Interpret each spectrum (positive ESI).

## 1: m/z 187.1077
++++ (> 50 %): m/z 116.0708 [C5H10NO2+ loss of C3H5NO] 128.0706 [C6H10NO2+ loss of C2H5NO] 140.1072 187.1072 [C8H15N2O3+ precursor]
+++ (20–50 %): m/z 70.0656 [C4H8N+] 84.9600 142.0867 [C7H12NO2+ loss of CH3NO] 142.1231 169.0974 [C8H13N2O2+ loss of H2O] 170.1178
++ (5–20 %): m/z 84.0447 [C4H6NO+] 84.0811 [C5H10N+] 125.0710 [C6H9N2O+ loss of C2H6O2] 128.1074 [C7H14NO+ loss of CHNO2] 138.0550 [C7H8NO2+ loss of CH7NO] 141.1021 [C7H13N2O+ loss of CH2O2] 144.0658 [C6H10NO3+ loss of C2H5N] 168.1021
Annotation?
Composition C8H15N2O3+; not identified further. tR 0.3 min.
Possible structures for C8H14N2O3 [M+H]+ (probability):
- Alanyl-proline, CC(N)C(=O)N1CCCC1C(=O)O: 27%
- not listed: 73%

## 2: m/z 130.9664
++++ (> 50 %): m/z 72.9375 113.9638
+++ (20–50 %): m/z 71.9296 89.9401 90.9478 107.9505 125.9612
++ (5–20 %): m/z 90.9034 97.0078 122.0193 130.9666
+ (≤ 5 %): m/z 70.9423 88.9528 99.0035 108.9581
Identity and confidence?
Reads as inorganic or metal-containing ion. tR 0.1 min.

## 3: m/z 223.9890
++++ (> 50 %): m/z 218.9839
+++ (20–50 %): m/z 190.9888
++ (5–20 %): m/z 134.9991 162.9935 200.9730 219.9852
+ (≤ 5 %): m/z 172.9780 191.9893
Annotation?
Reads as metal adduct ion. tR 0.2 min.

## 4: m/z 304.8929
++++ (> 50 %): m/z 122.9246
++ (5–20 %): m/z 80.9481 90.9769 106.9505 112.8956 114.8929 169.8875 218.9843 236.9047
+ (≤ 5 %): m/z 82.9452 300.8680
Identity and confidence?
Reads as inorganic or metal-containing ion. tR 0.2 min.

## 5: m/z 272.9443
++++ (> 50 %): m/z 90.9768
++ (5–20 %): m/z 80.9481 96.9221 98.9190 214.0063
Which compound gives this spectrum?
Reads as inorganic or metal-containing ion. tR 0.3 min.

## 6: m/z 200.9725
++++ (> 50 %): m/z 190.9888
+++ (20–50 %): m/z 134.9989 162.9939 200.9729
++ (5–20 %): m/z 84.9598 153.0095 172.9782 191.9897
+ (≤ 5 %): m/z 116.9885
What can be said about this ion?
Reads as calcium adduct ion (CaC8H3NO3+). tR 0.2 min.

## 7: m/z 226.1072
++++ (> 50 %): m/z 226.1064 [C11H16NO4+ precursor]
+++ (20–50 %): m/z 116.0707 [C5H10NO2+] 124.0390 [C6H6NO2+]
++ (5–20 %): m/z 59.0496 [C3H7O+] 70.0655 [C4H8N+] 84.0447 [C4H6NO+] 101.0601 [C5H9O2+] 110.0713 115.0866 153.0665 180.0655 [C9H10NO3+ loss of C2H6O] 208.0604 208.0968 [C11H14NO3+ loss of H2O] 209.1279
+ (≤ 5 %): m/z 72.0807 [C4H10N+]
Identity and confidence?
Tentative composition C11H16NO4+. tR 0.3 min.

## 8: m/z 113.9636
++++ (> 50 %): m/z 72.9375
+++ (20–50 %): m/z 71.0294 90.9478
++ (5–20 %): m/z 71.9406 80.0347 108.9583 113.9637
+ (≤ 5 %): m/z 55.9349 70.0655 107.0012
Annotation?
Reads as iron adduct ion (FeC2H4NO+). tR 0.2 min.

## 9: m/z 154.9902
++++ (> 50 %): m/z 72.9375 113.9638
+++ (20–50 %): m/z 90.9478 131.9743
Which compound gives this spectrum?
Reads as inorganic or metal-containing ion. tR 0.1 min.

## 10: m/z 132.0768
++++ (> 50 %): m/z 90.0551 [C3H8NO2+ loss of CH2N2] 132.0768 [C4H10N3O2+ precursor]
+++ (20–50 %): m/z 86.0966 90.9034
++ (5–20 %): m/z 58.9538 72.9375 100.0244 114.0915 117.9905 122.0194
+ (≤ 5 %): m/z 99.0033
Which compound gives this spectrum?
[M+H]+ of C4H9N3O2, probably Creatine, CN(CC(=O)O)C(=N)N. tR 0.3 min.
Possible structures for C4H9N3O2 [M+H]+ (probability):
- Creatine, CN(CC(=O)O)C(=N)N: 70%
- 2-carbamimidamidopropanoic acid, CC(NC(=N)N)C(=O)O: 4%
- not listed: 26%

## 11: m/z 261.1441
++++ (> 50 %): m/z 86.0966 [C5H12N+] 186.1125 [C9H16NO3+ loss of C2H5NO2] 261.1449 [C11H21N2O5+ precursor]
++ (5–20 %): m/z 70.0656 [C4H8N+] 84.0809 [C5H10N+] 86.0603 [C4H8NO+] 100.0758 [C5H10NO+] 101.0600 [C5H9O2+] 116.0709 [C5H10NO2+] 130.0864 [C6H12NO2+] 146.0820 [C6H12NO3+] 146.0925 148.0606 [C5H10NO4+] 166.0865 [C9H12NO2+ loss of C2H9NO3] 202.1072 [C9H16NO4+ loss of C2H5NO] 228.0970 243.1684 244.1000
Best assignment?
[M+H]+ of C11H20N2O5; a weak lead is Leu-Glu, CC(C)CC(N)C(=O)NC(CCC(=O)O)C(=O)O or something close to it. tR 0.4 min.
Possible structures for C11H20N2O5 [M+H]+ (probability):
- Leu-Glu, CC(C)CC(N)C(=O)NC(CCC(=O)O)C(=O)O: 31%
- Isoleucylglutamate, CCC(C)C(N)C(=O)NC(CCC(=O)O)C(=O)O: 4%
- not listed: 65%

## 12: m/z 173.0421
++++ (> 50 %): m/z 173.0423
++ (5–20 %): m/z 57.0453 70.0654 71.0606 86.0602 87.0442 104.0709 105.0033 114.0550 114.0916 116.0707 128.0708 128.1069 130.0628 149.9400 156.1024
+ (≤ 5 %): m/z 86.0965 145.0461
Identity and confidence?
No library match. No formula scored well. Low-mass fragments fit 87.0442 C4H7O2+, 57.0453 C2H5N2+. tR 0.3 min.

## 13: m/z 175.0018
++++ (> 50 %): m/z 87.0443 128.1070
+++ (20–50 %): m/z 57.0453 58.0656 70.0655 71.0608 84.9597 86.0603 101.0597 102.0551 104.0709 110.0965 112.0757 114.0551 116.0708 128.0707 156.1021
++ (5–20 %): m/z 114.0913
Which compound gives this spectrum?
Tentative composition C5H4KN4O+. Another ion of the same compound would help confirm this. Much of the strong signal is not assigned to this ion. tR 0.3 min.

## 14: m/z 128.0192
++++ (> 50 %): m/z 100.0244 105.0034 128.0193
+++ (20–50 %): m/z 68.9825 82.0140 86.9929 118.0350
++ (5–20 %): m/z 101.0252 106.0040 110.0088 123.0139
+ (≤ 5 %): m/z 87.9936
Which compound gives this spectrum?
Reads as magnesium adduct ion (MgC3H6NO3+). tR 0.2 min.

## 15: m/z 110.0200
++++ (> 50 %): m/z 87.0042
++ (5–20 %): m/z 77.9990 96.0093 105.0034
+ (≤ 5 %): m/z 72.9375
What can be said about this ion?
Reads as magnesium adduct ion (MgC2H4N3O+). tR 0.2 min.

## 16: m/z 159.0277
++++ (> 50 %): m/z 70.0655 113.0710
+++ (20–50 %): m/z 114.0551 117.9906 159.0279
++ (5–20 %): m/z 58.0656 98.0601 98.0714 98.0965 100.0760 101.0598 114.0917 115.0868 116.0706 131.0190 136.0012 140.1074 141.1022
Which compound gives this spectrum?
Composition C5H4N4NaO+; not identified further. Another ion of the same compound would help confirm this. Much of the strong signal is not assigned to this ion. tR 0.3 min.

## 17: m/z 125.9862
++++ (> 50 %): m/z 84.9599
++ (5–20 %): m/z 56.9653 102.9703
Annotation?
Reads as calcium adduct ion (CaC3H4NO2+). tR 0.1 min.

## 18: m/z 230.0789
++++ (> 50 %): m/z 186.0890 [C10H13NNaO+ loss of CO2] 230.0799 [C11H13NNaO3+ precursor]
++ (5–20 %): m/z 80.9480 84.9598 168.0784 [C10H11NNa+ loss of CH2O3] 187.0916 224.9323
+ (≤ 5 %): m/z 114.0552 [C5H8NO2+] 216.1111
Identity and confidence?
Ion C11H13NNaO3+, likely [M+Na]+ of C11H13NO3; structure open. tR 0.3 min.

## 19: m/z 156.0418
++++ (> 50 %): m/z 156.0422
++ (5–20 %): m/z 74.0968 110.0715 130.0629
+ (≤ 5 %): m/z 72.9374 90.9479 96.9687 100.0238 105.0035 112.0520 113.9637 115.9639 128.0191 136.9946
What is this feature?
Reads as inorganic or metal-containing ion. This scan alone may not settle the call. tR 0.2 min.

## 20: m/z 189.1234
++++ (> 50 %): m/z 189.1229 [C8H17N2O3+ precursor]
+++ (20–50 %): m/z 72.0811 [C4H10N+] 84.0809 [C5H10N+] 84.9598 126.0914 [C7H12NO+ loss of CH5NO2] 128.0707 [C6H10NO2+ loss of C2H7NO] 129.1020 [C6H13N2O+ loss of C2H4O2] 130.0861 [C6H12NO2+ loss of C2H5NO] 144.0659 [C6H10NO3+ loss of C2H7N]
++ (5–20 %): m/z 60.0449 [C2H6NO+] 100.0757 [C5H10NO+ loss of C3H7NO2] 101.0599 [C5H9O2+ loss of C3H8N2O] 112.0760 [C6H10NO+ loss of C2H7NO2] 126.0551 [C6H8NO2+ loss of C2H9NO] 128.1071 [C7H14NO+ loss of CH3NO2] 142.0866 [C7H12NO2+ loss of CH5NO] 142.1224 172.0967 [C8H14NO3+ loss of NH3]
What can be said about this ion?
Ion C8H17N2O3+, likely [M+H]+ of C8H16N2O3; structure open. tR 0.3 min.
Possible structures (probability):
- N-alpha-acetyllysine, CC(=O)NC(CCCCN)C(=O)O as [M+H]+: 22%
- 1-Acetylpiperidine-4-carboxylic acid, CC(=O)N1CCC(C(=O)O)CC1 as [M+NH4]+: 6%
- not listed: 72%

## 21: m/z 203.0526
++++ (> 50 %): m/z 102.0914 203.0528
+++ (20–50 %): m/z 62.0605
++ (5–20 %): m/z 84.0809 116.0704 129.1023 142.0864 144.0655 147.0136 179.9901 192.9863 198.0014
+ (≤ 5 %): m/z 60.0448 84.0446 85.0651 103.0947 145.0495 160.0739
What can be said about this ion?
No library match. No formula scored well. Low-mass fragments fit 84.0446 C4H6NO+, 60.0448 C2H6NO+. tR 0.3 min.

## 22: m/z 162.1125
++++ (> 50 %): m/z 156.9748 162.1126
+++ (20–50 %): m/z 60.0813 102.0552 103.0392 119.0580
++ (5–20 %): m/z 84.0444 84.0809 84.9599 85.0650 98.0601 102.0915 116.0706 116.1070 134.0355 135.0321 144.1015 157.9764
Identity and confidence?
Composition C7H16NO3+; not identified further. tR 0.3 min.

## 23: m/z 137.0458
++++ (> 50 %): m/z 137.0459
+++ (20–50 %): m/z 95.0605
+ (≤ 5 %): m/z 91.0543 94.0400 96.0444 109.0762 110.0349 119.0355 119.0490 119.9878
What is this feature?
Ion C5H5N4O+, likely [M+H]+ of C5H4N4O; structure open. tR 0.3 min.

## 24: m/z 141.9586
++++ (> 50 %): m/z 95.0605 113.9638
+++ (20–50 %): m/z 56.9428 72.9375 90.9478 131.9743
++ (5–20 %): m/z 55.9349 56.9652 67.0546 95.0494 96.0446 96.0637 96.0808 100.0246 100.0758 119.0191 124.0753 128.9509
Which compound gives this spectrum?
Reads as iron adduct ion (FeC3H4NO2+). tR 0.4 min.

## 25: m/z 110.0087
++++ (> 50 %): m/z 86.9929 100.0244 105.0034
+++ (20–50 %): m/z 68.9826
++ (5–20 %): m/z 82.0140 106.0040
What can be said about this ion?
Reads as magnesium adduct ion (MgC3H4NO2+). tR 0.2 min.

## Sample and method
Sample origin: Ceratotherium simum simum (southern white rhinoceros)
Acquired on: Q Exactive
Material: feces
Health: healthy
Extract: methanol-water (1:1)
Sex: female
Method: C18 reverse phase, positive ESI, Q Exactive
Data set: SD Zoo - Rhino fecal samples 2019
